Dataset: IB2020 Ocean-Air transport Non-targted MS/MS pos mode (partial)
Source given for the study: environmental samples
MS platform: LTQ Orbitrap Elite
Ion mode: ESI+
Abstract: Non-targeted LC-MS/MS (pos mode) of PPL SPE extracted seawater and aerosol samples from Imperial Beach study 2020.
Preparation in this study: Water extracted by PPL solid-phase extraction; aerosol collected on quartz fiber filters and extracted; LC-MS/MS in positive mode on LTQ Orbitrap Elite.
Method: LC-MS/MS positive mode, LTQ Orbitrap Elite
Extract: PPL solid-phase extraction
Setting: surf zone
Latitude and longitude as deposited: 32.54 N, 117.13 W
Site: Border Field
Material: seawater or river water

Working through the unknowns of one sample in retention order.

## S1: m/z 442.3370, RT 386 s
59.0489 <29> "C3H7O+"; 117.0540 <100> "C5H9O3+"; 117.0907 <52> "C6H13O2+"; 131.0695 <60> "C6H11O3+"; 431.9964 <46>; 433.0005 <26>
Call: [M+NH4]+ of C21H44O8, probably PPG (7), CC(O)COC(C)COC(C)COC(C)COC(C)COC(C)COC(C)CO. Class: Organooxygen compounds. A better scan would help confirm this.
Possible structures for C21H44O8 [M+NH4]+ (probability): 81% PPG (7), CC(O)COC(C)COC(C)COC(C)COC(C)COC(C)COC(C)CO | 19% not listed

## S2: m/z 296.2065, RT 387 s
59.0487 <4> "C3H7O+"; 89.0591 <15> "C4H9O2+"; 101.0957 <3>; 117.0540 <100> "C5H9O3+ loss of C8H21NO3"; 145.1216 <13> "C8H17O2+ loss of C5H13NO4"; 147.1011 <3>; 161.0802 <4>; 163.0958 <7> "C7H15O4+ loss of C6H15NO2"; 212.1168 <4>; 222.1106 <4>; 223.1168 <9> "C9H19O6+ loss of C4H11N"; 232.0954 <3>; 236.0697 <6>; 236.1262 <5>; 264.1202 <6>; 264.1575 <5>; 268.0995 <3>; 278.1763 <3>; 279.1813 <3>
Call: [M+NH4]+ of C13H26O6; best candidate, uncertain: methyl 2-[2-[2-(2-butoxyethoxy)ethoxy]ethoxy]acetate, CCCCOCCOCCOCCOCC(=O)OC.
Possible structures for C13H26O6 [M+NH4]+ (probability): 63% methyl 2-[2-[2-(2-butoxyethoxy)ethoxy]ethoxy]acetate, CCCCOCCOCCOCCOCC(=O)OC | 37% not listed

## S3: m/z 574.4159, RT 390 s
57.0335 <6> "C3H5O+"; 59.0492 <7> "C3H7O+"; 75.0438 <11> "C3H7O2+"; 89.0594 <9> "C4H9O2+"; 99.0802 <6> "C6H11O+"; 101.0592 <7> "C5H9O2+"; 103.0757 <9> "C5H11O2+"; 104.1068 <6>; 115.0748 <33> "C6H11O2+"; 117.0912 <14> "C6H13O2+"; 127.0617 <6>; 131.0694 <100> "C6H11O3+"; 133.0851 <36> "C6H13O3+"; 157.9250 <6>; 173.1167 <24> "C9H17O3+"; 175.0964 <9> "C8H15O4+"; 184.0738 <7>; 187.0968 <11>; 191.1268 <17> "C9H19O4+"; 213.8742 <6>; 214.7593 <10>; 227.2596 <6>; 249.1707 <6>; 256.0974 <6>; 259.3190 <6>; 320.1895 <6>; 373.2222 <6>; 411.0598 <10>; 531.6639 <7>; 542.2064 <13>
Call: Tentative composition C27H60NO11+.
Possible structures for C27H56O11 [M+NH4]+ (probability): 14% CCCCCCCOCCOCCOCCOCCOCCOCCOCCOCCOCCOCCO | 4% CCCCCCCC(O)COCCOCCOCCOCCOCCOCCOCCOCCOCCO | 82% not listed

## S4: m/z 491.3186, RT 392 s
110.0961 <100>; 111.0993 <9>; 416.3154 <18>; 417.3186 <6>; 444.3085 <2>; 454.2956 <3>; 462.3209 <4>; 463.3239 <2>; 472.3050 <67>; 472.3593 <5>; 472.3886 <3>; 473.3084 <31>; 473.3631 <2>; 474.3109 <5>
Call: Composition C23H48NaO9+; not identified further. This ion alone may not settle the call.

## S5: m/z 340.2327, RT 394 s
59.0494 <3>; 89.0592 <16> "C4H9O2+"; 101.0956 <7> "C6H13O+ from *CCOCCCC"; 103.0750 <7> "C5H11O2+"; 117.0541 <100> "C5H9O3+ from *CCOCC(=O)OC"; 119.0163 <2>; 133.0853 <6> "C6H13O3+"; 145.1218 <15> "C8H17O2+ from *CCOCCOCCCC"; 161.0802 <8> "C7H13O4+ from *CCOCCOCC(=O)OC"; 189.1489 <3>; 248.1660 <2>; 262.1459 <2>; 267.1421 <4>; 280.0994 <2>; 280.1545 <2>; 280.1902 <2>; 290.1758 <3>; 304.2302 <2>; 308.1496 <5>; 308.1861 <7>; 312.1259 <3>; 322.1094 <2>; 322.1448 <5>; 322.2445 <7>
Call: [M+NH4]+ of C15H30O7, probably CCCCOCCOCCOCCOCCOCC(=O)OC.
Possible structures for C15H30O7 [M+NH4]+ (probability): 71% CCCCOCCOCCOCCOCCOCC(=O)OC | 29% not listed

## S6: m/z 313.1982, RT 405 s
99.0435 <3> "C5H7O2+"; 255.1584 <1>; 271.1505 <3> "C12H24NaO5+ loss of C3H6"; 313.1973 <100> "C15H30NaO5+ precursor"
Call: Ion C15H30NaO5+, likely [M+Na]+ of C15H30O5; structure open.

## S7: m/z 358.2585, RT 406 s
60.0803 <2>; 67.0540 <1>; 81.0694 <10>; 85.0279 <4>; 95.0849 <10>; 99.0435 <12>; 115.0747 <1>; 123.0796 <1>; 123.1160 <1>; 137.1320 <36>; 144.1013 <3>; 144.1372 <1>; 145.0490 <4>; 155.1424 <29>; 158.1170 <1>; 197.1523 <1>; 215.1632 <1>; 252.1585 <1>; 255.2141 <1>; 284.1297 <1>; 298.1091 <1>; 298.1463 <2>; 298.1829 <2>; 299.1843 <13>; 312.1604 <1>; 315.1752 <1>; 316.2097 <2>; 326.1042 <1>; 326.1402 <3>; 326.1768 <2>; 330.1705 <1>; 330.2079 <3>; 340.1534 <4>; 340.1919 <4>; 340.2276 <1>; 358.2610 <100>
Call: Precursor loses C3H9N to 299.1843. Tentative formulas, best first: C19H36NO5+, score 0.71. Under C19H36NO5+: fragments: 316.2097 C16H30NO5+, 299.1843 C16H27O5+, 155.1424 C10H19O+, 145.0490 C6H9O4+, 144.1013 C7H14NO2+, 137.1320 C10H17+, 99.0435 C5H7O2+, 95.0849 C7H11+, 85.0279 C4H5O2+, 81.0694 C6H9+, 60.0803 C3H10N+. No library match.

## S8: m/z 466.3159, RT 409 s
69.0135 <11>; 84.0802 <8> "C5H10N+"; 95.0487 <13> "C6H7O+"; 101.0598 <15> "C5H9O2+"; 107.0853 <19> "C8H11+"; 109.1007 <14> "C8H13+"; 115.0749 <18> "C6H11O2+"; 128.0700 <13> "C6H10NO2+"; 131.0847 <21> "C10H11+"; 133.1011 <15> "C10H13+"; 137.0948 <9> "C9H13O+"; 144.0441 <9> "C9H6NO+"; 149.0962 <13> "C10H13O+"; 153.0905 <13> "C9H13O2+"; 156.0768 <17>; 163.1116 <12> "C11H15O+"; 170.1178 <20> "C9H16NO2+"; 171.1165 <19> "C13H15+"; 181.1144 <12>; 182.0139 <9>; 195.1015 <9> "C11H15O3+"; 199.0590 <10> "C9H11O5+"; 203.1067 <9> "C13H15O2+"; 205.1217 <8> "C13H17O2+"; 315.6837 <8>; 350.2423 <9> "C21H34O4+•"; 355.2646 <15>; 356.1862 <9>; 366.2054 <8>; 374.1976 <12>; 406.1779 <16>; 434.2092 <22>; 448.1782 <8>; 448.2610 <18>; 455.9960 <13>; 466.3152 <100> "C26H44NO6+ precursor"
Call: Tentative composition C26H44NO6+.

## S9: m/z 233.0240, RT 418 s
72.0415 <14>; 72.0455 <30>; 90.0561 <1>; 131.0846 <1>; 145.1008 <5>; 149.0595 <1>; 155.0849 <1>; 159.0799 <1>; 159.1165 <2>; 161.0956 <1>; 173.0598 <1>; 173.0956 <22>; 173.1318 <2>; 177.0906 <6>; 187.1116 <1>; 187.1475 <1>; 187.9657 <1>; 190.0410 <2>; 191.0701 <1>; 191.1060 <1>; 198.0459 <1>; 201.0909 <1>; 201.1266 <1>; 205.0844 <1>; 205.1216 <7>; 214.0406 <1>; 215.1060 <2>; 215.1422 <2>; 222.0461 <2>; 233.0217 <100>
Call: No confident formula. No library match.

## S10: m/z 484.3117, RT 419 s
60.0468 <3>; 64.9653 <3>; 65.9282 <3>; 71.0298 <3>; 88.0769 <3>; 113.1337 <3>; 117.0908 <3>; 121.9411 <3>; 131.0692 <9> "C6H11O3+"; 133.0845 <3>; 139.9009 <3>; 145.0856 <6> "C7H13O3+"; 146.0908 <3>; 160.1074 <6>; 167.1042 <4>; 175.1100 <3>; 176.0139 <3>; 182.1691 <3>; 186.2191 <3>; 191.8490 <3>; 194.1596 <3>; 215.1272 <6> "C11H19O4+"; 221.9532 <3>; 229.1423 <100> "C12H21O4+"; 308.2081 <3>; 314.9484 <3>; 329.1362 <3>; 383.0852 <3>; 437.2216 <4>; 484.3080 <44> "C22H46NO10+ precursor"
Call: Ion C22H46NO10+, likely [M+NH4]+ of C22H42O10; structure open. A better scan would help confirm this.
Possible structures for C22H42O10 [M+NH4]+ (probability): 16% bis[2-[2-(2-hydroxyethoxy)ethoxy]ethyl] decanedioate, O=C(CCCCCCCCC(=O)OCCOCCOCCO)OCCOCCOCCO | 11% O=C(O)CCCCCCCCC(=O)OCCOCCOCCOCCOCCOCCO (in silico) | 73% not listed

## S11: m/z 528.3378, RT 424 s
59.0487 <28> "C3H7O+"; 70.9971 <5>; 73.0645 <8> "C4H9O+"; 87.8783 <4>; 89.0600 <7> "C4H9O2+"; 93.0062 <4>; 97.9257 <5>; 98.9086 <4>; 99.0806 <5> "C6H11O+"; 111.8396 <5>; 117.0547 <5> "C5H9O3+"; 117.0904 <41> "C6H13O2+"; 127.8909 <5>; 131.0702 <15> "C6H11O3+"; 132.8858 <4>; 133.0864 <4>; 141.1271 <8> "C9H17O+"; 143.0705 <6> "C7H11O3+"; 145.0860 <8> "C7H13O3+"; 175.1337 <13>; 228.2432 <5>; 229.1425 <100> "C12H21O4+"; 251.0320 <4>; 363.2391 <5>; 403.1859 <6>; 432.2858 <5>; 467.5537 <8>; 485.9542 <5>; 510.2370 <5>; 510.3208 <9>; 528.3309 <50> "C24H50NO11+ precursor"
Call: Tentative composition C24H50NO11+.

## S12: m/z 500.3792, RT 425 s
57.0333 <5> "C3H5O+"; 59.0487 <61> "C3H7O+"; 73.0644 <12> "C4H9O+"; 99.0795 <4>; 101.0949 <4> "C6H13O+"; 115.0746 <10> "C6H11O2+"; 117.0543 <9> "C5H9O3+"; 117.0904 <100> "C6H13O2+"; 131.0695 <42> "C6H11O3+"; 135.1007 <5> "C6H15O3+"; 145.0854 <16> "C7H13O3+"; 175.1321 <29> "C9H19O3+"; 233.1738 <7> "C12H25O4+"; 251.1826 <2>; 264.8716 <2>; 426.2078 <2>; 482.3056 <3>
Call: [M+NH4]+ of C24H50O9, probably PPG (8), CC(O)COC(C)COC(C)COC(C)COC(C)COC(C)COC(C)COC(C)CO. Class: Organooxygen compounds.
Possible structures for C24H50O9 [M+NH4]+ (probability): 75% PPG (8), CC(O)COC(C)COC(C)COC(C)COC(C)COC(C)COC(C)COC(C)CO | 5% CC(O)COCC(C)OC(C)(C)OC(C)COCC(C)OC(C)(C)OC(C)COCC(C)O | 20% not listed

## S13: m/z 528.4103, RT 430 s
51.9234 <4>; 59.0487 <58> "C3H7O+"; 115.0750 <8> "C6H11O2+"; 117.0904 <100> "C6H13O2+"; 141.9687 <4>; 158.1175 <9> "C8H16NO2+"; 175.1318 <31> "C9H19O3+"; 180.0494 <4> "C5H10NO6+"; 186.2314 <4>; 211.8027 <4>; 225.0467 <4>; 233.1744 <7> "C12H25O4+"; 239.1799 <4>; 251.7464 <5>; 317.1485 <9>; 319.6737 <5>; 334.1546 <7>; 336.9602 <7>; 363.1548 <11>; 373.1751 <8>; 440.4338 <5>; 515.2616 <7>
Call: Ion C26H58NO9+, likely [M+NH4]+ of C26H54O9; structure open. Class: Organooxygen compounds.
Possible structures for C26H54O9 [M+NH4]+ (probability): 35% CCOC(C)COC(C)COC(C)COC(C)COC(C)COC(C)COC(C)COC(C)CO | 19% CCOCC(C)OCC(C)OCC(C)OCC(C)OCC(C)OCC(C)OCC(C)OCC(C)O | 46% not listed

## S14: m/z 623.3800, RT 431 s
373.2113 <32> "C21H29N2O4+"; 374.2147 <7>; 498.2951 <100> "C28H40N3O5+ loss of C7H11NO"; 499.2982 <30>; 500.3010 <4>; 623.3790 <20> "C35H51N4O6+ precursor"
Call: Tentative composition C35H51N4O6+.

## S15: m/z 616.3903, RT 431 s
89.0592 <12> "C4H9O2+"; 125.0955 <3>; 133.0854 <11> "C6H13O3+"; 134.0887 <3>; 177.1119 <3>; 215.1274 <5> "C11H19O4+"; 216.1305 <4>; 229.1427 <100> "C12H21O4+"; 230.1460 <77>; 259.1541 <4>; 260.1575 <3>; 303.1790 <2>; 304.1824 <2>
Call: Ion C28H58NO13+, likely [M+NH4]+ of C28H54O13; structure open. A better scan would help confirm this.
Possible structures for C28H54O13 [M+NH4]+ (probability): 8% O=C(CCCCCCCCC(=O)OCCOCCOCCOCCOCCO)OCCOCCOCCOCCO (in silico) | 7% O=C(O)CCCCCCCCC(=O)OCCOCCOCCOCCOCCOCCOCCOCCOCCO (in silico) | 85% not listed
